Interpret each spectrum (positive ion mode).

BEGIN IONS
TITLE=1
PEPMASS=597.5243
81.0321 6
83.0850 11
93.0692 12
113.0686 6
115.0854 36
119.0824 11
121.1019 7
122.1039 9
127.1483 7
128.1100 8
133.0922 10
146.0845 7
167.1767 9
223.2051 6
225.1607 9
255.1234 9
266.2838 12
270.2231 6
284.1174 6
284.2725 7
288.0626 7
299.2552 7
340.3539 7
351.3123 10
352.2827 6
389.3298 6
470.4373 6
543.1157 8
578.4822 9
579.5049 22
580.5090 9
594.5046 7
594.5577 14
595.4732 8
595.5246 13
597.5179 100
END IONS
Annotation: Low-mass fragments fit 115.0854 C5H11N2O+, 93.0692 C7H9+, 83.0850 C6H11+. tR 720 s.

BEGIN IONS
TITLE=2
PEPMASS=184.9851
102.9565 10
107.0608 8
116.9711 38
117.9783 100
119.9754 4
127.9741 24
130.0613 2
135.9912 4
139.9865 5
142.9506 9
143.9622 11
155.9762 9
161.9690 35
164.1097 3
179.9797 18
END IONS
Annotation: Reads as inorganic or metal-containing ion. Estimated probability 0.80. tR 756 s.

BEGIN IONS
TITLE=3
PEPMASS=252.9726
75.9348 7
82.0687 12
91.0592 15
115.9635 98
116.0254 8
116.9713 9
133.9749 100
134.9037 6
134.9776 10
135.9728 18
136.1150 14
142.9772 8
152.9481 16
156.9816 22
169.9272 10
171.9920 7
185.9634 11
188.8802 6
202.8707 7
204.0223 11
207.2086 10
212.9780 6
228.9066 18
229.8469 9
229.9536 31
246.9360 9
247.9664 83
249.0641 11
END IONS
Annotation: Reads as inorganic or metal-containing ion. Estimated probability 0.80. tR 754 s.

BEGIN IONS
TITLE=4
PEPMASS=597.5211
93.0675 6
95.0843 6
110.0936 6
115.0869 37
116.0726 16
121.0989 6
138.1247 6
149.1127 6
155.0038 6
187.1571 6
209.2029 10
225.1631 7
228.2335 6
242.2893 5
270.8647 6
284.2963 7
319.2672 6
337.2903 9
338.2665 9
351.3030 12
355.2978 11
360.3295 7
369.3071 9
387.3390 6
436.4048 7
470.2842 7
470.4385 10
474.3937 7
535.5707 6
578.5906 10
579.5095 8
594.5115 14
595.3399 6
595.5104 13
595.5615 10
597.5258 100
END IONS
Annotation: Neutral losses: H2O to 579.5095. tR 721 s.

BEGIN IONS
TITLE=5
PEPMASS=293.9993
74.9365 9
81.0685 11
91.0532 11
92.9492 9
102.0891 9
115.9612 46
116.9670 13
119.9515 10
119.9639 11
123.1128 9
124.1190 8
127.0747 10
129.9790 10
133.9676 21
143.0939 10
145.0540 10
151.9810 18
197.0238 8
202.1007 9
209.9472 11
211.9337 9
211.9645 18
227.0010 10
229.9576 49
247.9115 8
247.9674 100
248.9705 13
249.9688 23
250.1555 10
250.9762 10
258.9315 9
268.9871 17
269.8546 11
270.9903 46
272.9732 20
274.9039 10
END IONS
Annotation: Reads as inorganic or metal-containing ion. Estimated probability 0.65. tR 752 s.

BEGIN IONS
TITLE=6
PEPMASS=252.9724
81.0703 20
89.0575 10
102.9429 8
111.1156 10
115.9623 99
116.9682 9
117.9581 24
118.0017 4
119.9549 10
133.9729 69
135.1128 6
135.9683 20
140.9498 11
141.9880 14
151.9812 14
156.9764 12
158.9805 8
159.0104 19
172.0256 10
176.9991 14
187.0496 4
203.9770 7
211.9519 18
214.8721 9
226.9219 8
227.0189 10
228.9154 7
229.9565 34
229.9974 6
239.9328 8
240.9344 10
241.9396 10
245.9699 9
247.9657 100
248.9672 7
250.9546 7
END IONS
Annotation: Reads as inorganic or metal-containing ion. Estimated probability 0.80. tR 755 s.

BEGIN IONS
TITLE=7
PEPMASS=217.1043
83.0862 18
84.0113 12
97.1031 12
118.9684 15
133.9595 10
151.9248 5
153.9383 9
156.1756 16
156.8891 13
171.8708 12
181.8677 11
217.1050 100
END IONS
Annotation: Best ion formula, uncertain: C8H18NaO5+. This spectrum alone may not be enough to confirm it. tR 749 s.

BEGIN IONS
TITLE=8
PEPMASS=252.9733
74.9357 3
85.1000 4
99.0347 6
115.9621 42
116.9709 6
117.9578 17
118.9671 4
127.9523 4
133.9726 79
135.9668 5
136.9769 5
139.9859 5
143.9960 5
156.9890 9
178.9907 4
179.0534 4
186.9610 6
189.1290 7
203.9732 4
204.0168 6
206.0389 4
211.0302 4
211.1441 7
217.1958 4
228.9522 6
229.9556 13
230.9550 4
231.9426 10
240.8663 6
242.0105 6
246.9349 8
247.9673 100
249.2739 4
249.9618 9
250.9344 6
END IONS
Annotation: Reads as inorganic or metal-containing ion. Estimated probability 0.80. tR 757 s.

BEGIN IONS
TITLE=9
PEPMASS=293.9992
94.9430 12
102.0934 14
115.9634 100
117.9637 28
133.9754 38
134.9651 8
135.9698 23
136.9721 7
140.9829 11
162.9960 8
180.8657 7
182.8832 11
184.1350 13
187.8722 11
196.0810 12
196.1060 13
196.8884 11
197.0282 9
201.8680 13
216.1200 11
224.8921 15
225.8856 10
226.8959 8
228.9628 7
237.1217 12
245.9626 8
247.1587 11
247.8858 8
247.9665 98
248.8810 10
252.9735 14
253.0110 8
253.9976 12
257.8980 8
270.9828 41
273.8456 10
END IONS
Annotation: Reads as inorganic or metal-containing ion. Estimated probability 0.65. tR 754 s.

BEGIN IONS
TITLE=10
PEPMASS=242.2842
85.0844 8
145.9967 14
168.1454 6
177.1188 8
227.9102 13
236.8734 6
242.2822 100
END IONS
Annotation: Best ion formula, uncertain: C16H36N+. tR 741 s.

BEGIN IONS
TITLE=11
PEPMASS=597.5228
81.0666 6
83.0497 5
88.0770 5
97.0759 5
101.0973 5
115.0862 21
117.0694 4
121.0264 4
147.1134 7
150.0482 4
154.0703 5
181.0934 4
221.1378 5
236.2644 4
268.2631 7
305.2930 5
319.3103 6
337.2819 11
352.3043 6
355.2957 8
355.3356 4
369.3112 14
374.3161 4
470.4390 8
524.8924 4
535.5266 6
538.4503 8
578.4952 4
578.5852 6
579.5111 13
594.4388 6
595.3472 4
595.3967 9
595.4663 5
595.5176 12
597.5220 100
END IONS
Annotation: Neutral losses: H2O to 579.5111. Low-mass fragments fit 117.0694 C9H9+, 115.0862 C5H11N2O+, 97.0759 C5H9N2+. tR 722 s.

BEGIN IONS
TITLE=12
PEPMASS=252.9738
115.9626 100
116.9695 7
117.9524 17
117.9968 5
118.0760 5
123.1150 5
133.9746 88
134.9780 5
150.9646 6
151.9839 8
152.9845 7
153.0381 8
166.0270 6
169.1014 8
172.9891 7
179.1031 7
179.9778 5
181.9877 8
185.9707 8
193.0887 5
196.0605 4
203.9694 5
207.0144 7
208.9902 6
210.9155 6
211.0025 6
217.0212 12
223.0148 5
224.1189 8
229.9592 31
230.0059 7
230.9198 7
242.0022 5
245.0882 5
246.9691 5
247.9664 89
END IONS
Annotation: Reads as inorganic or metal-containing ion. Estimated probability 0.80. tR 756 s.

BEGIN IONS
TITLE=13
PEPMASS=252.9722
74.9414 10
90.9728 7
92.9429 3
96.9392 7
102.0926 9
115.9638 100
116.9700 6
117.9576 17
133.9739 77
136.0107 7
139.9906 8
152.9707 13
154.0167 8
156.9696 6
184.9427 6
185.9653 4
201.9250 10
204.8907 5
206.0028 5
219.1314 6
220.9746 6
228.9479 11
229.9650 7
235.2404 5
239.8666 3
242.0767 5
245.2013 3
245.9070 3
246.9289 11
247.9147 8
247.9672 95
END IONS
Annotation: Reads as inorganic or metal-containing ion. Estimated probability 0.80. tR 756 s.

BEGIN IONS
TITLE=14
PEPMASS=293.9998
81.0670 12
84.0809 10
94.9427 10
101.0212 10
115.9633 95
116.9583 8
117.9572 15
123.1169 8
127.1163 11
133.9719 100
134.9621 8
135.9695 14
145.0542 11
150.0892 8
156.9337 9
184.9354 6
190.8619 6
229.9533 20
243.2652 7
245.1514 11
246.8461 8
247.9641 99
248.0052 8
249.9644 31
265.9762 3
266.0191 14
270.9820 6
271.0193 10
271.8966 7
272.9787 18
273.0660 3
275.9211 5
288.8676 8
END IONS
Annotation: Reads as inorganic or metal-containing ion. Estimated probability 0.80. tR 753 s.

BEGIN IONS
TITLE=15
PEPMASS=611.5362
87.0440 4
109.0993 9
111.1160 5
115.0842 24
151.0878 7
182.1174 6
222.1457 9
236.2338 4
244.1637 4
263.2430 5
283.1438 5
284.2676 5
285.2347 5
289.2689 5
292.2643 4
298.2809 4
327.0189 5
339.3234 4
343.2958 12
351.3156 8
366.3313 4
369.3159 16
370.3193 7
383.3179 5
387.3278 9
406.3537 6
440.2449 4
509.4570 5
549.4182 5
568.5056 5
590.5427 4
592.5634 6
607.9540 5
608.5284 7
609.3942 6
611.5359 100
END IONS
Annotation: Low-mass fragments fit 111.1160 C8H15+, 87.0440 C4H7O2+. tR 723 s.

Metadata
Sample origin: Homo sapiens
Acquired on: maXis
Extract: 90% ethanol-water
Material: feces (swab extract)
Project: AMG Veg 500 09222016
Accession: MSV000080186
